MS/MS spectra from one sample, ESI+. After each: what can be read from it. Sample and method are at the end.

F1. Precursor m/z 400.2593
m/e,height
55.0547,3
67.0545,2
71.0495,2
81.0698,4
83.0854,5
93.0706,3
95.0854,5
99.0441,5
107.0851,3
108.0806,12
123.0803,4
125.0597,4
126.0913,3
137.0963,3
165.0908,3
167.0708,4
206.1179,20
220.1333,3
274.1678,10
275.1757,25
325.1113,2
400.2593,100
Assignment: By mass alone: 167.0708 C9H11O3+, 137.0963 C9H13O+, 126.0913 C7H12NO+, 125.0597 C7H9O2+, 123.0803 C8H11O+, 108.0806 C7H10N+, 107.0851 C8H11+, 99.0441 C5H7O2+, 95.0854 C7H11+, 83.0854 C6H11+, 81.0698 C6H9+, 71.0495 C4H7O+, 67.0545 C5H7+, 55.0547 C4H7+. Candidate ion formulas, none certain: C23H34N3O3+, score 0.28. It comes off at 3.6 min.

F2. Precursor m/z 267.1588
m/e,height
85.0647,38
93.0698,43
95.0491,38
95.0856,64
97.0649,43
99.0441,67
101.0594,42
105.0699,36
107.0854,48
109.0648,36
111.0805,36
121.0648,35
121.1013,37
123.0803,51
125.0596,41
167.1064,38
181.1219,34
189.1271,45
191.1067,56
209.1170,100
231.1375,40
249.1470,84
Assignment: Losses from the precursor: 2 H2O to 231.1375, C6H10O4 to 121.1013. By mass alone: 125.0596 C7H9O2+, 123.0803 C8H11O+, 121.1013 C9H13+, 121.0648 C8H9O+, 111.0805 C7H11O+, 109.0648 C7H9O+, 107.0854 C8H11+, 105.0699 C8H9+, 101.0594 C5H9O2+, 99.0441 C5H7O2+, 97.0649 C6H9O+, 95.0856 C7H11+, 95.0491 C6H7O+, 93.0698 C7H9+, 85.0647 C5H9O+. It comes off at 3.7 min.

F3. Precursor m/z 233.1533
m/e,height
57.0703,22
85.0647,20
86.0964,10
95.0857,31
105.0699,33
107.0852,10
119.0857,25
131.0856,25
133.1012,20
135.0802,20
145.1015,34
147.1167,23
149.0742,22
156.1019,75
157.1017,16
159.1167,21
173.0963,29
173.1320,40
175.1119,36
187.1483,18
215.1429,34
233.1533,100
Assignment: Losses from the precursor: H2O to 215.1429, CH2O2 to 187.1483, C2H4O2 to 173.1320. By mass alone: 173.1320 C13H17+, 159.1167 C12H15+, 157.1017 C12H13+, 147.1167 C11H15+, 145.1015 C11H13+, 135.0802 C9H11O+, 133.1012 C10H13+, 131.0856 C10H11+, 119.0857 C9H11+, 107.0852 C8H11+, 105.0699 C8H9+, 95.0857 C7H11+, 86.0964 C5H12N+, 85.0647 C5H9O+, 57.0703 C4H9+. It comes off at 3.7 min.

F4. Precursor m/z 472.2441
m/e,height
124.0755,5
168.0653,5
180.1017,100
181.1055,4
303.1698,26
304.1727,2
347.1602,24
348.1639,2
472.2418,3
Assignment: By mass alone: 168.0653 C8H10NO3+, 124.0755 C7H10NO+. Candidate ion formulas, none certain: C25H34N3O6+, score 0.10. It comes off at 3.7 min.

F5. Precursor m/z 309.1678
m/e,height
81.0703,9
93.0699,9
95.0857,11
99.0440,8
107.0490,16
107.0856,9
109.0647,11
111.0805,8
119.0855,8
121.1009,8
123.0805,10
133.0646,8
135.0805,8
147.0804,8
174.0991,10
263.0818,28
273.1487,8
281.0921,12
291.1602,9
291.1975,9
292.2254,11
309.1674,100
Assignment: By mass alone: 135.0805 C9H11O+, 123.0805 C8H11O+, 121.1009 C9H13+, 119.0855 C9H11+, 111.0805 C7H11O+, 109.0647 C7H9O+, 107.0856 C8H11+, 107.0490 C7H7O+, 99.0440 C5H7O2+, 95.0857 C7H11+, 93.0699 C7H9+, 81.0703 C6H9+. It comes off at 3.8 min.

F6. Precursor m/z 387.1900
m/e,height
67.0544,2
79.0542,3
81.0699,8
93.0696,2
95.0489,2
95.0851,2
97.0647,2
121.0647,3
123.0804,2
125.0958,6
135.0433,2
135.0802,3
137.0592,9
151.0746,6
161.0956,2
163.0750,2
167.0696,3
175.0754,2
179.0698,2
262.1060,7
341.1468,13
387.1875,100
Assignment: By mass alone: 135.0802 C9H11O+, 125.0958 C8H13O+, 123.0804 C8H11O+, 121.0647 C8H9O+, 97.0647 C6H9O+, 95.0851 C7H11+, 95.0489 C6H7O+, 93.0696 C7H9+, 81.0699 C6H9+, 79.0542 C6H7+, 67.0544 C5H7+. It comes off at 3.8 min.

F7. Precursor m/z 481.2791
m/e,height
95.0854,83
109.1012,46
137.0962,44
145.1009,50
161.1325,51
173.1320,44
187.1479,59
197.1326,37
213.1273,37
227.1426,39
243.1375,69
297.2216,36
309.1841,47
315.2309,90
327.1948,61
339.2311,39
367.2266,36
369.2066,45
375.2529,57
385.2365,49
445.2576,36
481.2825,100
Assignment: Losses from the precursor: 2 H2O to 445.2576. Candidate ion formulas, none certain: C26H41O8+, score 0.81. Under C26H41O8+: fragments: 445.2576 C26H37O6+, 385.2365 C24H33O4+, 375.2529 C23H35O4+, 369.2066 C23H29O4+, 367.2266 C24H31O3+, 339.2311 C23H31O2+, 315.2309 C21H31O2+, 297.2216 C21H29O+, 243.1375 C16H19O2+, 227.1426 C16H19O+, 213.1273 C15H17O+, 197.1326 C15H17+, 187.1479 C14H19+, 173.1320 C13H17+, 161.1325 C12H17+, 145.1009 C11H13+, 137.0962 C9H13O+, 109.1012 C8H13+, 95.0854 C7H11+. It comes off at 3.8 min.

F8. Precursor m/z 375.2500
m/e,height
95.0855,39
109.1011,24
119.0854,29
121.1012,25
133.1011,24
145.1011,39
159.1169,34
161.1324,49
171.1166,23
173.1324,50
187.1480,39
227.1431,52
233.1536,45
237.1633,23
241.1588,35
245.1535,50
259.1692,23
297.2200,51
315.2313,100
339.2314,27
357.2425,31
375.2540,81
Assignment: By mass alone: 173.1324 C13H17+, 171.1166 C13H15+, 161.1324 C12H17+, 159.1169 C12H15+, 145.1011 C11H13+, 133.1011 C10H13+, 121.1012 C9H13+, 119.0854 C9H11+, 109.1011 C8H13+, 95.0855 C7H11+. It comes off at 3.8 min.

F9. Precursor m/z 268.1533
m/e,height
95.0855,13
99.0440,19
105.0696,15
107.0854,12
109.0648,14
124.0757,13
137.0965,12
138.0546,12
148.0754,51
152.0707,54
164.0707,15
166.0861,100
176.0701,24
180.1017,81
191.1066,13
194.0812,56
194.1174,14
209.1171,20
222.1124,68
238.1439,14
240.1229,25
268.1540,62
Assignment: Ion C14H22NO4+, likely [M+H]+ of C14H21NO4; structure open. Estimated probability 0.89. It comes off at 3.9 min.
Candidates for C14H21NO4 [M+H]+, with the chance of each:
47% 3,5-diethoxycarbonyl-1,4-dihydrocollidine, CCOC(=O)C1=C(C)NC(C)=C(C(=O)OCC)C1C
8% CCOC(=O)C1=C(C)N=C(C)C(C(=O)OCC)C1C
45% none of these
Annotated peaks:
95.0855 C7H11+
99.0440 C5H7O2+
105.0696 C8H9+
107.0854 C8H11+
109.0648 C7H9O+
124.0757 C7H10NO+
137.0965 C9H13O+
138.0546 C7H8NO2+
148.0754 C9H10NO+
152.0707 C8H10NO2+
164.0707 C9H10NO2+
166.0861 C9H12NO2+
180.1017 C10H14NO2+ loss of C4H8O2
191.1066 C12H15O2+ loss of C2H7NO2
194.0812 C10H12NO3+ loss of C4H10O
194.1174 C11H16NO2+ loss of C3H6O2
209.1171 C12H17O3+ loss of C2H5NO
222.1124 C12H16NO3+ loss of C2H6O
238.1439 C13H20NO3+ loss of CH2O
240.1229 C12H18NO4+ loss of C2H4
268.1540 C14H22NO4+ (precursor)

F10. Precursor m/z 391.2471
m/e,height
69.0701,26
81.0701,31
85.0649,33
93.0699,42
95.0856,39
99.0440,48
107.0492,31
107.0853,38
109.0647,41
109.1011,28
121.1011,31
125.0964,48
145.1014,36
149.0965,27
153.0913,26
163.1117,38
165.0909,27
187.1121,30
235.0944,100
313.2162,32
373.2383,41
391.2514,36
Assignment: The ion is C23H35O5+. Estimated probability 0.94. It comes off at 3.9 min.
Annotated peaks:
69.0701 C5H9+
81.0701 C6H9+
85.0649 C5H9O+
93.0699 C7H9+
95.0856 C7H11+
99.0440 C5H7O2+
107.0492 C7H7O+
107.0853 C8H11+
109.0647 C7H9O+
109.1011 C8H13+
121.1011 C9H13+
125.0964 C8H13O+
145.1014 C11H13+
149.0965 C10H13O+
153.0913 C9H13O2+
163.1117 C11H15O+
165.0909 C10H13O2+
187.1121 C13H15O+
313.2162 C21H29O2+ loss of C2H6O3
373.2383 C23H33O4+ loss of H2O
391.2514 C23H35O5+ (precursor)

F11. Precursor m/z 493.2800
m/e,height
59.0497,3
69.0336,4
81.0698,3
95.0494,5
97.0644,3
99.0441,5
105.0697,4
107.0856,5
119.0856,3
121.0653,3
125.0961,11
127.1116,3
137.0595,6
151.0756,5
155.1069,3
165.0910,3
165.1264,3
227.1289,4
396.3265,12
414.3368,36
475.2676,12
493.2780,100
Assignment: By mass alone: 155.1069 C9H15O2+, 151.0756 C9H11O2+, 127.1116 C8H15O+, 125.0961 C8H13O+, 121.0653 C8H9O+, 119.0856 C9H11+, 107.0856 C8H11+, 105.0697 C8H9+, 99.0441 C5H7O2+, 97.0644 C6H9O+, 95.0494 C6H7O+, 81.0698 C6H9+, 69.0336 C4H5O+, 59.0497 C3H7O+. It comes off at 3.9 min.

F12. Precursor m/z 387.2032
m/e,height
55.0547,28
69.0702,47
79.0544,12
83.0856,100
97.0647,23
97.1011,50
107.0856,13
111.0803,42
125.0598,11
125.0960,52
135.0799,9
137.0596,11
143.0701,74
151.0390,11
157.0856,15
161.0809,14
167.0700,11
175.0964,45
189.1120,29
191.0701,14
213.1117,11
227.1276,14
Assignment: By mass alone: 161.0809 C7H13O4+, 157.0856 C8H13O3+, 143.0701 C7H11O3+, 125.0960 C8H13O+, 125.0598 C7H9O2+, 111.0803 C7H11O+, 107.0856 C8H11+, 97.1011 C7H13+, 97.0647 C6H9O+, 83.0856 C6H11+, 79.0544 C6H7+, 69.0702 C5H9+, 55.0547 C4H7+. Candidate ion formulas, none certain: C20H27N4O4+, score 0.11. It comes off at 4.1 min.

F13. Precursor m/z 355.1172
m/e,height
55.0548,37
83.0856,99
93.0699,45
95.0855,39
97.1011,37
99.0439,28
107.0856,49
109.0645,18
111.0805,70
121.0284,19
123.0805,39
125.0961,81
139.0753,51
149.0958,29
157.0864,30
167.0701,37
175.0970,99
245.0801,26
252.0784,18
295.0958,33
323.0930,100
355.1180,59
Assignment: Ion C20H19O6+, likely [M+H]+ of C20H18O6; structure open. Estimated probability 0.77. It comes off at 4.1 min.
Annotated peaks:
55.0548 C4H7+
83.0856 C6H11+
93.0699 C7H9+
95.0855 C7H11+
99.0439 C5H7O2+
107.0856 C8H11+
109.0645 C7H9O+
111.0805 C7H11O+
121.0284 C7H5O2+
123.0805 C8H11O+
125.0961 C8H13O+
139.0753 C8H11O2+
149.0958 C10H13O+
157.0864 C8H13O3+
167.0701 C9H11O3+
245.0801 C14H13O4+
252.0784 C16H12O3+•
295.0958 C18H15O4+ loss of C2H4O2
355.1180 C20H19O6+ (precursor)

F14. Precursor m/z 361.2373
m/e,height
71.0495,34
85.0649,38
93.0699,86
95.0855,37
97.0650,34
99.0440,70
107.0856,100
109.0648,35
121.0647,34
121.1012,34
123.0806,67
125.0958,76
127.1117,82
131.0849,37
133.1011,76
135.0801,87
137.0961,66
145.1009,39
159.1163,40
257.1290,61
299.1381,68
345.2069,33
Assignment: Best ion formula, uncertain: C22H33O4+. Estimated probability 0.89. It comes off at 4.1 min.
Annotated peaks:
71.0495 C4H7O+
85.0649 C5H9O+
93.0699 C7H9+
95.0855 C7H11+
97.0650 C6H9O+
99.0440 C5H7O2+
107.0856 C8H11+
109.0648 C7H9O+
121.0647 C8H9O+
121.1012 C9H13+
123.0806 C8H11O+
125.0958 C8H13O+
127.1117 C8H15O+
131.0849 C10H11+
133.1011 C10H13+
135.0801 C9H11O+
137.0961 C9H13O+
145.1009 C11H13+
159.1163 C12H15+
345.2069 C21H29O4+ loss of CH4

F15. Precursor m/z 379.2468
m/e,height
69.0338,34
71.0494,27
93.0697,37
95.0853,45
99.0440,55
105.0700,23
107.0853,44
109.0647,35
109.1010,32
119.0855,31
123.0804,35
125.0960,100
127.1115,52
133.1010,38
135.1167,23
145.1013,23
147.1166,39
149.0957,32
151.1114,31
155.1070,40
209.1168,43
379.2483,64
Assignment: Ion C22H35O5+, likely [M+H]+ of C22H34O5; structure open. Estimated probability 0.77. It comes off at 4.2 min.
Annotated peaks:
69.0338 C4H5O+
71.0494 C4H7O+
93.0697 C7H9+
95.0853 C7H11+
99.0440 C5H7O2+
105.0700 C8H9+
107.0853 C8H11+
109.0647 C7H9O+
109.1010 C8H13+
119.0855 C9H11+
123.0804 C8H11O+
125.0960 C8H13O+
127.1115 C8H15O+
133.1010 C10H13+
135.1167 C10H15+
145.1013 C11H13+
147.1166 C11H15+
149.0957 C10H13O+
151.1114 C10H15O+
155.1070 C9H15O2+
209.1168 C12H17O3+
379.2483 C22H35O5+ (precursor)

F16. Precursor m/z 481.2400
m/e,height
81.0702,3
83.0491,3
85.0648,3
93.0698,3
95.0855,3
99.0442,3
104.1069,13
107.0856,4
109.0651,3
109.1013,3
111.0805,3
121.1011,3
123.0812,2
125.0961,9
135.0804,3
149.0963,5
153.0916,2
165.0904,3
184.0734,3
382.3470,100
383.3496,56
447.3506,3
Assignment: By mass alone: 125.0961 C8H13O+, 104.1069 C5H14NO+. It comes off at 4.2 min.

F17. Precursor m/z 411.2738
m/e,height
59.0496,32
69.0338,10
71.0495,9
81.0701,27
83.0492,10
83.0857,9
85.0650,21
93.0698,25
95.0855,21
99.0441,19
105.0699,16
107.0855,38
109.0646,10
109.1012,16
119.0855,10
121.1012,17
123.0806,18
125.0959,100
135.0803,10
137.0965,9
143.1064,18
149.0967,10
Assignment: Ion C23H39O6+, likely [M+H]+ of C23H38O6; structure open. Estimated probability 0.86. It comes off at 4.2 min.
Annotated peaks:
59.0496 C3H7O+
69.0338 C4H5O+
71.0495 C4H7O+
81.0701 C6H9+
83.0492 C5H7O+
83.0857 C6H11+
85.0650 C5H9O+
93.0698 C7H9+
95.0855 C7H11+
99.0441 C5H7O2+
105.0699 C8H9+
107.0855 C8H11+
109.0646 C7H9O+
109.1012 C8H13+
119.0855 C9H11+
121.1012 C9H13+
123.0806 C8H11O+
125.0959 C8H13O+
135.0803 C9H11O+
137.0965 C9H13O+
143.1064 C8H15O2+
149.0967 C10H13O+

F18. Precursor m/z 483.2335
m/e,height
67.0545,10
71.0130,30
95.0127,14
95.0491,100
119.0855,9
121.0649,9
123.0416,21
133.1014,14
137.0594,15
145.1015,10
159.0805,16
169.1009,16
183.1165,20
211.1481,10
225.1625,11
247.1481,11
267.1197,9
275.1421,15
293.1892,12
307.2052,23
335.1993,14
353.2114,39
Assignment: By mass alone: 169.1009 C13H13+, 145.1015 C11H13+, 133.1014 C10H13+, 121.0649 C8H9O+, 119.0855 C9H11+, 95.0491 C6H7O+, 95.0127 C5H3O2+, 71.0130 C3H3O2+, 67.0545 C5H7+. Candidate ion formulas, none certain: C26H36NaO7+, score 0.10. It comes off at 4.4 min.

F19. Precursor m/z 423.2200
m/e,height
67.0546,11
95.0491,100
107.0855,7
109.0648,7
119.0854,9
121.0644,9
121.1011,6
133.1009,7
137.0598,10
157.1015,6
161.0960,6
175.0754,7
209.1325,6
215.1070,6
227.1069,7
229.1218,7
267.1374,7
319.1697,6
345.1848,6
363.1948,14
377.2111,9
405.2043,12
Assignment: By mass alone: 157.1015 C12H13+, 137.0598 C8H9O2+, 133.1009 C10H13+, 121.1011 C9H13+, 121.0644 C8H9O+, 119.0854 C9H11+, 109.0648 C7H9O+, 107.0855 C8H11+, 95.0491 C6H7O+, 67.0546 C5H7+. It comes off at 4.4 min.

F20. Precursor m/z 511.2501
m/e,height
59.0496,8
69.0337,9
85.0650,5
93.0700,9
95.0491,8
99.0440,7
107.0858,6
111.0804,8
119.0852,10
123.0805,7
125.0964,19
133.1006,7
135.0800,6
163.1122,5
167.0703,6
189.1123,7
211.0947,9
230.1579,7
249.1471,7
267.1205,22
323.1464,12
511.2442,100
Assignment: By mass alone: 163.1122 C11H15O+, 135.0800 C9H11O+, 133.1006 C10H13+, 125.0964 C8H13O+, 123.0805 C8H11O+, 119.0852 C9H11+, 111.0804 C7H11O+, 107.0858 C8H11+, 99.0440 C5H7O2+, 95.0491 C6H7O+, 93.0700 C7H9+, 85.0650 C5H9O+, 69.0337 C4H5O+, 59.0496 C3H7O+. It comes off at 4.5 min.

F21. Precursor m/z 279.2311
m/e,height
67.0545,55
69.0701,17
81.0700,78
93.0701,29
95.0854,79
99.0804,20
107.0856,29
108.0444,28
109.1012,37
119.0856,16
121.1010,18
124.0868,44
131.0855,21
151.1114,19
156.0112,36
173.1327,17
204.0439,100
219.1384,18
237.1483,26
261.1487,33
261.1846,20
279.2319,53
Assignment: The ion is C18H31O2+. Estimated probability 0.99. It comes off at 4.5 min.
Annotated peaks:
67.0545 C5H7+
69.0701 C5H9+
81.0700 C6H9+
93.0701 C7H9+
95.0854 C7H11+
99.0804 C6H11O+
107.0856 C8H11+
109.1012 C8H13+
119.0856 C9H11+
121.1010 C9H13+
131.0855 C10H11+
151.1114 C10H15O+
279.2319 C18H31O2+ (precursor)

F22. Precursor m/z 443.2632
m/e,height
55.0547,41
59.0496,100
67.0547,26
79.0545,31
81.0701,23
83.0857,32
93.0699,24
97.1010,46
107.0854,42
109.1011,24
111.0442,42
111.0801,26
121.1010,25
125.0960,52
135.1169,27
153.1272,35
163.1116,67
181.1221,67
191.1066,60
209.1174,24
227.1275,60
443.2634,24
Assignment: Best ion formula, uncertain: C23H39O8+. The call may need more than this one scan. Estimated probability 0.51. It comes off at 4.5 min.
Annotated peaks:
55.0547 C4H7+
59.0496 C3H7O+
67.0547 C5H7+
79.0545 C6H7+
81.0701 C6H9+
83.0857 C6H11+
93.0699 C7H9+
97.1010 C7H13+
107.0854 C8H11+
109.1011 C8H13+
111.0442 C6H7O2+
111.0801 C7H11O+
121.1010 C9H13+
125.0960 C8H13O+
135.1169 C10H15+
153.1272 C10H17O+
163.1116 C11H15O+
181.1221 C11H17O2+
191.1066 C12H15O2+
209.1174 C12H17O3+
227.1275 C12H19O4+
443.2634 C23H39O8+ (precursor)

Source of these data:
Organism: Homo sapiens
Mass spectrometer: Q Exactive
Preparation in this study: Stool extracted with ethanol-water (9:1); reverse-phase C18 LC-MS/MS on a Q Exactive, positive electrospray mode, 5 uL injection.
Extract: ethanol-water (9:1)
Time: visit 2
Treatment: sleep restriction/sleep loss
Method: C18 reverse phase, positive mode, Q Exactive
Material: stool
Title: ONR Primary - Stool
Tags: metabolomics, GNPS, Humans, Sleep
